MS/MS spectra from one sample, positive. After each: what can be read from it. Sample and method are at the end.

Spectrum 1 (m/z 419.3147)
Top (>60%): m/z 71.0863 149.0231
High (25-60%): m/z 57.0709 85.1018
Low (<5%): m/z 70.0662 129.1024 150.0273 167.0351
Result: Low-mass fragments fit 85.1018 C6H13+, 71.0863 C5H11+. Eluted at 9.2 min. CE 30.

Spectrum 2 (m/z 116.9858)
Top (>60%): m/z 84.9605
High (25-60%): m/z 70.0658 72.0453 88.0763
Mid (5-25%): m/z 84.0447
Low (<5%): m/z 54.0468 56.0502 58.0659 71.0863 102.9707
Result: Precursor loses CH4O to 84.9605. Eluted at 9.2 min. CE 30.

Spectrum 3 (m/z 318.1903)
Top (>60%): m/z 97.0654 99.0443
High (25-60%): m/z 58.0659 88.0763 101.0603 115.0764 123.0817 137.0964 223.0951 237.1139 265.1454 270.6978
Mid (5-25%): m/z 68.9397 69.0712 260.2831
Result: Ion formula probably C15H28NO6+. (p = 0.79). Eluted at 9.2 min. CE 30.
Ranked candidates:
C=CC(=O)OCCOCC(C)(C)COCCOC(=O)C=C as [M+NH4]+ 0.11
CC(CC(C)C(=O)N1CCOCCOCCOCC1)C(=O)O as [M+H]+ 0.04
6-(6-prop-2-enoyloxyhexanoyloxy)hexanoic acid, C=CC(=O)OCCCCCC(=O)OCCCCCC(=O)O as [M+NH4]+ 0.04
other 0.81
Peak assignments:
237.1139 = C13H17O4+ loss of C2H11NO2
137.0964 = C9H13O+ loss of C6H15NO5
123.0817 = C8H11O+ loss of C7H17NO5
115.0764 = C6H11O2+
101.0603 = C5H9O2+
99.0443 = C5H7O2+
97.0654 = C6H9O+
88.0763 = C4H10NO+
58.0659 = C3H8N+

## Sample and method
Organism: Homo sapiens
Instrument: Agilent 6545 QTOF
Extract: 80% methanol
Material: breast cancer cells
Genotype: control (empty vector)
Strain: MDA-MB-231
Run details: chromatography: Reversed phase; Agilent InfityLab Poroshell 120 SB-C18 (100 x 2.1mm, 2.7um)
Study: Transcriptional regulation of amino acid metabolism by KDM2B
